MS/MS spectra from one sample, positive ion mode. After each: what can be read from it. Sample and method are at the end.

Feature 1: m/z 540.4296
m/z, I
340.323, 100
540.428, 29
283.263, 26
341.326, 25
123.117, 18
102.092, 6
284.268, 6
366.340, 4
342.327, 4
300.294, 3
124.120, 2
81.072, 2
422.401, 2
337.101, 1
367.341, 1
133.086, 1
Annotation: Ion C31H58NO6+, likely [M+H]+ of C31H57NO6; structure open. Likely class: Fatty Acyls. Eluted at 7.7 min.
Annotated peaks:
- 540.428 precursor
- 366.340 C23H44NO2+
- 340.323 C21H42NO2+
- 283.263 C18H35O2+
- 123.117 C9H15+
- 102.092 C5H12NO+
Chance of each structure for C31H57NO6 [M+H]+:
- CCCCCCCCCCCCCCCC(=O)OCCN1C(C)(C)CC(OC(=O)CCC(=O)O)CC1(C)C (in silico), p=0.23
- none of these, p=0.77

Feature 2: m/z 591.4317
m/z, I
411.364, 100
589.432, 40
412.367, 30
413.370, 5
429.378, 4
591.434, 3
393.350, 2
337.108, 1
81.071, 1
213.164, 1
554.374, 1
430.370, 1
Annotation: Ion C35H59O7+, likely [M+H]+ of C35H58O7; structure open. This scan alone may not settle the call. Eluted at 8.0 min.
Annotated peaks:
- 429.378 C29H49O2+
- 411.364 C29H47O+
Chance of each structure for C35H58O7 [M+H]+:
- CCC(CCC(C)C1CCC2C3C(=O)C=C4CC(OC5OC(CO)C(O)C(O)C5O)CCC4(C)C3CCC12C)C(C)C, p=0.43
- none of these, p=0.57

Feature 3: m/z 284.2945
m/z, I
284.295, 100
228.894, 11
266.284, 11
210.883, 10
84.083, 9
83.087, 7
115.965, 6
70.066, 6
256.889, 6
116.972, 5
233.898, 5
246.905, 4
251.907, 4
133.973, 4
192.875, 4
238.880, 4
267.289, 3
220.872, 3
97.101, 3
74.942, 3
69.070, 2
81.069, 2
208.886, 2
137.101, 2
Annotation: Ion C18H38NO+, likely [M+H]+ of C18H37NO; structure open. Eluted at 9.3 min.

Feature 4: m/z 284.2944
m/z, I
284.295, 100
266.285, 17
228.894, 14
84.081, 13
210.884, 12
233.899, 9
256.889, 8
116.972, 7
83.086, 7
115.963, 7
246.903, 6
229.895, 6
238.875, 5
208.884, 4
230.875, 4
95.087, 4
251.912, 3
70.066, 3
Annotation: Ion C18H38NO+, likely [M+H]+ of C18H37NO; structure open. Eluted at 9.3 min.

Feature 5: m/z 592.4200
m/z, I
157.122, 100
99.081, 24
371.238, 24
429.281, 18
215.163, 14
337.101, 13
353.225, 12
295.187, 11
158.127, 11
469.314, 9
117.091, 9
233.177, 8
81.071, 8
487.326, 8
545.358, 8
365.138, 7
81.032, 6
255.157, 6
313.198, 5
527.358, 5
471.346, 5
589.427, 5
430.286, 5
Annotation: Tentative composition C32H59NNaO7+. This ion alone may not settle the call. Eluted at 9.2 min.
Annotated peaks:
- 371.238 C18H36NaO6+
- 295.187 C15H28NaO4+
- 233.177 C12H25O4+
- 215.163 C12H23O3+
- 157.122 C9H17O2+
- 117.091 C6H13O2+
- 99.081 C6H11O+
- 81.071 C6H9+
- 81.032 C3H6NaO+

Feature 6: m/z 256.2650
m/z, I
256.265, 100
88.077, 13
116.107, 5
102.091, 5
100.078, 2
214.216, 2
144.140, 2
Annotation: Likely Palmitamide, CCCCCCCCCCCCCCCC(N)=O or a close isomer (C16H33NO, [M+H]+). Likely class: Fatty Acyls. Eluted at 7.8 min.
Annotated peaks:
- 256.265 precursor
- 214.216 C13H28NO+
- 144.140 C8H18NO+
- 116.107 C6H14NO+
- 102.091 C5H12NO+
- 88.077 C4H10NO+
Chance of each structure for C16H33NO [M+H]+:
- Palmitamide, CCCCCCCCCCCCCCCC(N)=O, p=0.75
- none of these, p=0.25

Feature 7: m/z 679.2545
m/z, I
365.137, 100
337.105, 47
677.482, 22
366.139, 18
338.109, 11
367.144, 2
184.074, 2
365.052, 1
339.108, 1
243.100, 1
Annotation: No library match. Candidate ion formulas, none certain: C40H39O10+ (score 0.17, explains 82%). Eluted at 8.0 min.

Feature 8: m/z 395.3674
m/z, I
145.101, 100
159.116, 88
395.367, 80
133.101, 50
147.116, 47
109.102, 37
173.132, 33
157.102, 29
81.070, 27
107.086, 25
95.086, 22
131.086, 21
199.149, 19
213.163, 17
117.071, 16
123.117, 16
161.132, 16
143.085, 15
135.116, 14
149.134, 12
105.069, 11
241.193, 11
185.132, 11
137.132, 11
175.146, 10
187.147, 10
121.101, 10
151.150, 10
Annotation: Tentative composition C29H47+. Likely class: Steroids and steroid derivatives. Eluted at 9.3 min.
Annotated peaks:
- 395.367 precursor
- 241.193 C18H25+
- 213.163 C16H21+
- 199.149 C15H19+
- 187.147 C14H19+
- 185.132 C14H17+
- 173.132 C13H17+
- 161.132 C12H17+
- 159.116 C12H15+
- 157.102 C12H13+
- 151.150 C11H19+
- 149.134 C11H17+
- 147.116 C11H15+
- 145.101 C11H13+
- 143.085 C11H11+
- 137.132 C10H17+
- 135.116 C10H15+
- 133.101 C10H13+
- 131.086 C10H11+
- 123.117 C9H15+
- 121.101 C9H13+
- 117.071 C9H9+
- 109.102 C8H13+
- 107.086 C8H11+
- 105.069 C8H9+
- 95.086 C7H11+
- 81.070 C6H9+
Chance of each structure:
- Ikshusterol, CCC(CCC(C)C1CCC2C3C(O)C=C4CC(O)CCC4(C)C3CCC12C)C(C)C as [M+H-2H2O]+, p=0.19
- Stigmast-4-ene-3,6-diol, CCC(CCC(C)C1CCC2C3CC(O)C4=CC(O)CCC4(C)C3CCC12C)C(C)C as [M+H-2H2O]+, p=0.04
- CCC(CCC(C)C1CCC2C3C=CC4=CC=CCC4(C)C3CCC12C)C(C)C as [M+H]+, p=0.04
- none of these, p=0.73

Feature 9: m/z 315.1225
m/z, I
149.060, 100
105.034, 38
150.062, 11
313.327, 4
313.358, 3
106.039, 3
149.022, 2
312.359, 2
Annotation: Likely Diethylene glycol dibenzoate, O=C(OCCOCCOC(=O)c1ccccc1)c1ccccc1 or a close isomer (C18H18O5, [M+H]+). Eluted at 9.0 min.
Annotated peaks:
- 149.060 C9H9O2+
- 105.034 C7H5O+
Chance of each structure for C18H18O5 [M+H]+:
- Diethylene glycol dibenzoate, O=C(OCCOCCOC(=O)c1ccccc1)c1ccccc1, p=0.42
- none of these, p=0.58

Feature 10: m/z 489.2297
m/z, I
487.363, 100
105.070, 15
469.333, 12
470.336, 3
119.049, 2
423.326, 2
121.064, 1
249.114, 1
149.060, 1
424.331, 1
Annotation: Tentative composition C30H33O6+. This ion alone may not settle the call. Some main peaks are unassigned, so the spectrum may be mixed. Eluted at 7.7 min.

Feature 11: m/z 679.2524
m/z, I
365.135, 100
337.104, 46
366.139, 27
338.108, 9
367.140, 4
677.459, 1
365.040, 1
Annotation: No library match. Candidate ion formulas, none certain: C40H39O10+ (score 0.19, explains 96%). Eluted at 9.1 min.

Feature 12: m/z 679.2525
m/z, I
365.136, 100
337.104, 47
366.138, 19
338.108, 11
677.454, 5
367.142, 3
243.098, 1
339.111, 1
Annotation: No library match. Candidate ion formulas, none certain: C40H39O10+ (score 0.16, explains 89%). Eluted at 8.5 min.

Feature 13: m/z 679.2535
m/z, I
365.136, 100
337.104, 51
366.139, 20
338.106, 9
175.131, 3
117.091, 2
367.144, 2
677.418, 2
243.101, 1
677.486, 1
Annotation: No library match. Candidate ion formulas, none certain: C40H39O10+ (score 0.12, explains 93%). Eluted at 9.0 min.

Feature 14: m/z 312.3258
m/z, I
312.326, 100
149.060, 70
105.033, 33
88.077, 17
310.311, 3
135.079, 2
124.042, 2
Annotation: Composition C20H42NO+; not identified further. This scan alone may not settle the call. Eluted at 8.9 min.

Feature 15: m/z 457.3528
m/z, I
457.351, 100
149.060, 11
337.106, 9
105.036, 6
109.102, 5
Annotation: Tentative composition C24H50NaO6+. This ion alone may not settle the call. Eluted at 7.8 min.

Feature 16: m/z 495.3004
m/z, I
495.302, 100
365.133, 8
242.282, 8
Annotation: Composition C29H45NaO3P+; not identified further. This ion alone may not settle the call. Eluted at 9.3 min.

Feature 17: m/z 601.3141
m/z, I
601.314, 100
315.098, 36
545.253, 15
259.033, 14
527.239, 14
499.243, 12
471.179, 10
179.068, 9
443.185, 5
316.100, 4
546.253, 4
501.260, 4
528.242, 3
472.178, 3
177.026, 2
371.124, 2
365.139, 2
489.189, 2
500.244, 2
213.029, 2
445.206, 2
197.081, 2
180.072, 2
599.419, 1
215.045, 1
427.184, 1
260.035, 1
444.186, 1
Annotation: Ion C28H51NaO10P+, likely [M+Na]+ of C28H51O10P; structure open. This scan alone may not settle the call. Eluted at 8.2 min.
Annotated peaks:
- 601.314 precursor
- 545.253 C24H43NaO10P+
- 527.239 C24H41NaO9P+
- 489.189 C20H35NaO10P+
- 471.179 C20H33NaO9P+
- 371.124 C15H25NaO7P+
- 213.029 C7H11NaO4P+
- 179.068 C8H12NaO3+

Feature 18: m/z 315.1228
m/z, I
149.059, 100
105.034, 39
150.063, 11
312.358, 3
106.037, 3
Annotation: Likely Diethylene glycol dibenzoate, O=C(OCCOCCOC(=O)c1ccccc1)c1ccccc1 or a close isomer (C18H18O5, [M+H]+). Eluted at 8.7 min.
Annotated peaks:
- 149.059 C9H9O2+
- 105.034 C7H5O+
Chance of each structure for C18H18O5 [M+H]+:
- Diethylene glycol dibenzoate, O=C(OCCOCCOC(=O)c1ccccc1)c1ccccc1, p=0.42
- none of these, p=0.58

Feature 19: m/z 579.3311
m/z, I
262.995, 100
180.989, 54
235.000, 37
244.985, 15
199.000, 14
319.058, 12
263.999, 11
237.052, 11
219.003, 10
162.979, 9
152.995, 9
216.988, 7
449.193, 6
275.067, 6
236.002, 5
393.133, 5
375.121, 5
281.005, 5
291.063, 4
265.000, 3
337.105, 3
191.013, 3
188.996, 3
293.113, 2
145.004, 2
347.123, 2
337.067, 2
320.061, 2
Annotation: Ion C28H52O10P+, likely [M+H]+ of C28H51O10P; structure open. This scan alone may not settle the call. Eluted at 8.2 min.
Annotated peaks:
- 449.193 C20H34O9P+
- 393.133 C16H26O9P+
- 281.005 C8H10O9P+
- 275.067 C11H16O6P+
- 244.985 C8H6O7P+
- 237.052 C8H14O6P+
- 219.003 C7H8O6P+
- 216.988 C7H6O6P+
- 199.000 C4H8O7P+
- 180.989 C4H6O6P+
- 162.979 C4H4O5P+
- 152.995 C3H6O5P+
Chance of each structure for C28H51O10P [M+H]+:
- CCCCOC(=O)CC(C(=O)OCCCC)P(=O)(OCCCC)C(CC(=O)OCCCC)C(=O)OCCCC (in silico), p=0.13
- none of these, p=0.87

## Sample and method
Acquired on: maXis
Method: C18 RP-UPLC maXis Impact positive mode
Run type: blank
Accession: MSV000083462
